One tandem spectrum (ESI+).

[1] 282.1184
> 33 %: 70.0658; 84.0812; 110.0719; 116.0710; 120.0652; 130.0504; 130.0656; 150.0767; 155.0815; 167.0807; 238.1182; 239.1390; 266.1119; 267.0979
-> Mass differences fit C5H8O4 to 150.0767, C6H10O5 to 120.0652. Low-mass fragments fit 155.0815 C7H11N2O2+, 150.0767 C5H12NO4+, 130.0504 C5H8NO3+, 120.0652 C4H10NO3+, 116.0710 C5H10NO2+, 110.0719 C5H8N3+, 84.0812 C5H10N+, 70.0658 C4H8N+. Formula: undetermined. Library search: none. Retention 1.4 min.

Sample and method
Organism or sample type: Streptomyces cattleya
Mass spectrometer: Q Exactive
Genotype: wild type
Medium: R5A
Extract: PBS
Study: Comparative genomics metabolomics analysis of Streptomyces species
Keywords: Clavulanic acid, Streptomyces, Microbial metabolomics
